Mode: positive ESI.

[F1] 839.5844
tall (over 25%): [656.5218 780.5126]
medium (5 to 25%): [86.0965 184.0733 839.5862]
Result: Mass differences fit C3H9N to 780.5126. Low-mass fragments fit 86.0965 C5H12N+. Eluted at 8.3 min.

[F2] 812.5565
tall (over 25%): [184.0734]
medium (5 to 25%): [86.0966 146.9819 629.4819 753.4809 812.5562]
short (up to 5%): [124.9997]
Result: Mass differences fit C3H9N to 753.4809. Low-mass fragments fit 86.0966 C5H12N+. Eluted at 8.4 min.

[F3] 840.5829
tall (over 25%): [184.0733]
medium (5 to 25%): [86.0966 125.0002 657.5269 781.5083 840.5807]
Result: Best ion formula, uncertain: C48H84NNaO7P+. Class: Glycerophospholipids. Eluted at 8.3 min.
Assigned peaks: m/z 840.5807 C48H84NNaO7P+ precursor | m/z 657.5269 C45H69O3+ | m/z 86.0966 C5H12N+

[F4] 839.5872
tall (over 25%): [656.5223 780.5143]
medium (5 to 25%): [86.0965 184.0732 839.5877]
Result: Mass differences fit C3H9N to 780.5143. Low-mass fragments fit 86.0965 C5H12N+. Eluted at 8.4 min.

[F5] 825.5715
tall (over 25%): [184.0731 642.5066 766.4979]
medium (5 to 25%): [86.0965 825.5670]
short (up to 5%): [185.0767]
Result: Likely formula C43H83N2O9P ([M+Na]+, ion C43H83N2NaO9P+). Class: Sphingolipids. Eluted at 7.9 min.
Assigned peaks: m/z 825.5670 C43H83N2NaO9P+ precursor | m/z 766.4979 C40H74NNaO9P+ | m/z 86.0965 C5H12N+
Ranked candidates for C43H83N2O9P [M+Na]+: CCCCCCCCCCCCCC=CC(O)C(COP(=O)([O-])OCC[N+](C)(C)C)NC(=O)CCCCCCC1C(O)CC(O)C1C=CC(O)CCCCC, p=17% | not listed, p=83%

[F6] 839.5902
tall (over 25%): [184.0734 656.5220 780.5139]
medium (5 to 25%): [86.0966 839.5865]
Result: Mass differences fit C3H9N to 780.5139. Low-mass fragments fit 86.0966 C5H12N+. Eluted at 8.4 min.

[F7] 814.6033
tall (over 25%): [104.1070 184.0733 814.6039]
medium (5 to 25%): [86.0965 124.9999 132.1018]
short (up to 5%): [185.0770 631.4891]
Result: Low-mass fragments fit 104.1070 C5H14NO+, 86.0965 C5H12N+. Often a marker: 104.1070 (choline); isomers are possible. Eluted at 8.0 min.

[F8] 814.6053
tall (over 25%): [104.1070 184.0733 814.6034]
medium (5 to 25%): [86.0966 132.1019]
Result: Low-mass fragments fit 132.1019 C6H14NO2+, 104.1070 C5H14NO+, 86.0966 C5H12N+. Often a marker: 104.1070 (choline); isomers are possible. Eluted at 8.1 min.

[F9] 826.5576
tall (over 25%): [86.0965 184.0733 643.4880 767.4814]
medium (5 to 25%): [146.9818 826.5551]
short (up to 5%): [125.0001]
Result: Mass differences fit C3H9N to 767.4814. Low-mass fragments fit 86.0965 C5H12N+. Eluted at 8.7 min.

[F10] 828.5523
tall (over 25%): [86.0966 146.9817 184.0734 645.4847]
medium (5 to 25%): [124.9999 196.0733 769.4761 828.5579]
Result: Best ion formula, uncertain: C46H80NNaO8P+. Class: Glycerophospholipids. Eluted at 8.4 min.
Assigned peaks: m/z 828.5579 C46H80NNaO8P+ precursor | m/z 769.4761 C43H71NaO8P+ | m/z 146.9817 C2H5NaO4P+ | m/z 86.0966 C5H12N+

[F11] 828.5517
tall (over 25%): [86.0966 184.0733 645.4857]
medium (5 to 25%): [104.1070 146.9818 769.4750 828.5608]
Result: Best ion formula, uncertain: C46H80NNaO8P+. Class: Glycerophospholipids. Eluted at 8.5 min.
Assigned peaks: m/z 828.5608 C46H80NNaO8P+ precursor | m/z 769.4750 C43H71NaO8P+ | m/z 146.9818 C2H5NaO4P+ | m/z 104.1070 C5H14NO+ | m/z 86.0966 C5H12N+

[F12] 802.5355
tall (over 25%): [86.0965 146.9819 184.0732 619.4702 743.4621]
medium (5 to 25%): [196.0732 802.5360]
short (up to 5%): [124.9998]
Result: Best ion formula, uncertain: C44H78NNaO8P+. Class: Glycerophospholipids. Eluted at 8.2 min.
Assigned peaks: m/z 802.5360 C44H78NNaO8P+ precursor | m/z 743.4621 C41H69NaO8P+ | m/z 146.9819 C2H5NaO4P+ | m/z 86.0965 C5H12N+

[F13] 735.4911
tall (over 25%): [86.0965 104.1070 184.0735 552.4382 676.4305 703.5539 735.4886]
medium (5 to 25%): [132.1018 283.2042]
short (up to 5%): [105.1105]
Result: Low-mass fragments fit 104.1070 C5H14NO+, 86.0965 C5H12N+. Often a marker: 104.1070 (choline); isomers are possible. Eluted at 7.9 min.

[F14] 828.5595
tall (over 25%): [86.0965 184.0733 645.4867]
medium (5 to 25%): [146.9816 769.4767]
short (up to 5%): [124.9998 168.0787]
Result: Probably PC 40:9, C48H78NO8P, as [M+H]+. Eluted at 8.3 min.
Assigned peaks: m/z 769.4767 C45H70O8P+ | m/z 168.0787 C5H15NO3P+ | m/z 124.9998 C2H6O4P+ | m/z 86.0965 C5H12N+

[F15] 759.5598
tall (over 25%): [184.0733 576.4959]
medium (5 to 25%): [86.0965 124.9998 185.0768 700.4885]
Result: Best ion formula, uncertain: C39H81N2NaO8P+. This scan alone may not settle the call. Eluted at 8.2 min.
Assigned peaks: m/z 700.4885 C36H72NNaO8P+ | m/z 576.4959 C34H67NNaO4+ | m/z 86.0965 C5H12N+

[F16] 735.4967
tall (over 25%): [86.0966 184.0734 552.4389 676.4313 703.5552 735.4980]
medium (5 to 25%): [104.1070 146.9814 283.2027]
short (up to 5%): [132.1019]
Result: Low-mass fragments fit 104.1070 C5H14NO+, 86.0966 C5H12N+. Often a marker: 104.1070 (choline); isomers are possible. Eluted at 7.8 min.

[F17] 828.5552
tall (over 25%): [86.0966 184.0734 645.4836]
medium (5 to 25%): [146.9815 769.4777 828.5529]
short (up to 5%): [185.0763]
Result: Best ion formula, uncertain: C46H80NNaO8P+. Class: Glycerophospholipids. Eluted at 8.3 min.
Assigned peaks: m/z 828.5529 C46H80NNaO8P+ precursor | m/z 769.4777 C43H71NaO8P+ | m/z 146.9815 C2H5NaO4P+ | m/z 86.0966 C5H12N+

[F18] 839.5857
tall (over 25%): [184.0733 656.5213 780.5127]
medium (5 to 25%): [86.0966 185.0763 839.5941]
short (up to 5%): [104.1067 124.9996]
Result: Mass differences fit C3H9N to 780.5127. Low-mass fragments fit 86.0966 C5H12N+. Eluted at 8.5 min.

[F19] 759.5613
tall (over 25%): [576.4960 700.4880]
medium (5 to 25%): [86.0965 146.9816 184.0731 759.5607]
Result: A weak lead: SM 34:0;O4, C39H81N2O8P, [M+Na]+. Eluted at 8.1 min.
Assigned peaks: m/z 759.5607 C39H81N2NaO8P+ precursor | m/z 700.4880 C36H72NNaO8P+ | m/z 146.9816 C2H5NaO4P+ | m/z 86.0965 C5H12N+

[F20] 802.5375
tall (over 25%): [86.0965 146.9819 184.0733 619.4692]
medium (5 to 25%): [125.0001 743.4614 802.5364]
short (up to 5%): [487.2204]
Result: Best ion formula, uncertain: C44H78NNaO8P+. Class: Glycerophospholipids. Eluted at 8.1 min.
Assigned peaks: m/z 802.5364 C44H78NNaO8P+ precursor | m/z 743.4614 C41H69NaO8P+ | m/z 487.2204 C25H37NaO6P+ | m/z 146.9819 C2H5NaO4P+ | m/z 86.0965 C5H12N+

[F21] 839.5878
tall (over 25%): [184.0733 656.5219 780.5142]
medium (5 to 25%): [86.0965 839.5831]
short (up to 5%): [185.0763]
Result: Mass differences fit C3H9N to 780.5142. Low-mass fragments fit 86.0965 C5H12N+. Eluted at 8.5 min.

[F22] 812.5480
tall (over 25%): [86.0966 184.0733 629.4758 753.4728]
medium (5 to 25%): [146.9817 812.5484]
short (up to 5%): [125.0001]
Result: Best ion formula, uncertain: C44H79NO10P+. Class: Glycerophospholipids. This scan alone may not settle the call. Eluted at 8.2 min.
Assigned peaks: m/z 812.5484 C44H79NO10P+ precursor | m/z 753.4728 C41H70O10P+ | m/z 125.0001 C2H6O4P+ | m/z 86.0966 C5H12N+

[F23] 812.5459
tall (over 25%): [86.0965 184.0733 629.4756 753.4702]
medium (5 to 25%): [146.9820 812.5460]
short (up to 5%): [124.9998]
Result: Composition C44H79NO10P+; not identified further. Class: Glycerophospholipids. This scan alone may not settle the call. Eluted at 8.2 min.
Assigned peaks: m/z 812.5460 C44H79NO10P+ precursor | m/z 753.4702 C41H70O10P+ | m/z 124.9998 C2H6O4P+ | m/z 86.0965 C5H12N+

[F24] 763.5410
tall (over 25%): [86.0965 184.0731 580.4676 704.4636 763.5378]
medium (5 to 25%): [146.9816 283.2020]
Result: Composition C41H77N2NaO7P+; not identified further. Class: Sphingolipids. Eluted at 8.8 min.
Assigned peaks: m/z 763.5378 C41H77N2NaO7P+ precursor | m/z 704.4636 C38H68NNaO7P+ | m/z 146.9816 C2H5NaO4P+ | m/z 86.0965 C5H12N+

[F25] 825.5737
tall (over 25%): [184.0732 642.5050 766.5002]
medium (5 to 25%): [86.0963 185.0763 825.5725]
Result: Best ion formula, uncertain: C43H83N2NaO9P+. Class: Sphingolipids. Eluted at 8.0 min.
Assigned peaks: m/z 825.5725 C43H83N2NaO9P+ precursor | m/z 766.5002 C40H74NNaO9P+ | m/z 86.0963 C5H12N+

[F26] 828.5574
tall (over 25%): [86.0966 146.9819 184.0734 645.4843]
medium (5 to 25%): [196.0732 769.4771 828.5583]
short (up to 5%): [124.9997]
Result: Best ion formula, uncertain: C46H80NNaO8P+. Class: Glycerophospholipids. Eluted at 8.3 min.
Assigned peaks: m/z 828.5583 C46H80NNaO8P+ precursor | m/z 769.4771 C43H71NaO8P+ | m/z 146.9819 C2H5NaO4P+ | m/z 86.0966 C5H12N+

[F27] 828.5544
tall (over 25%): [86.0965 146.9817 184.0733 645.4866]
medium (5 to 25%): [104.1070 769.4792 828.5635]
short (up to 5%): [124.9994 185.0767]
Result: Best ion formula, uncertain: C46H80NNaO8P+. Class: Glycerophospholipids. Eluted at 8.5 min.
Assigned peaks: m/z 769.4792 C43H71NaO8P+ | m/z 146.9817 C2H5NaO4P+ | m/z 104.1070 C5H14NO+ | m/z 86.0965 C5H12N+

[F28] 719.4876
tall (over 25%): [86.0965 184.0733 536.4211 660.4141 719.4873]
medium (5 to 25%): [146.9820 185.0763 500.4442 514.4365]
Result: Mass differences fit C3H9N to 660.4141. Low-mass fragments fit 86.0965 C5H12N+. Eluted at 8.3 min.

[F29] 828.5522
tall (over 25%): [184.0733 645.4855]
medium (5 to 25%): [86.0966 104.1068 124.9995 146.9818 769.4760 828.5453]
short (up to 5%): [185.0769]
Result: Best ion formula, uncertain: C46H80NNaO8P+. Class: Glycerophospholipids. Eluted at 8.5 min.
Assigned peaks: m/z 828.5453 C46H80NNaO8P+ precursor | m/z 769.4760 C43H71NaO8P+ | m/z 146.9818 C2H5NaO4P+ | m/z 104.1068 C5H14NO+ | m/z 86.0966 C5H12N+

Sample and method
Sample origin: Tunicata
Acquired on: 6545 Q-TOF LC/MS
Preparation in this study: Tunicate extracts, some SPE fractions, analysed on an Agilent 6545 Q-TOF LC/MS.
Method: Agilent 6545 Q-TOF LC/MS
Material: tunicate
Dataset: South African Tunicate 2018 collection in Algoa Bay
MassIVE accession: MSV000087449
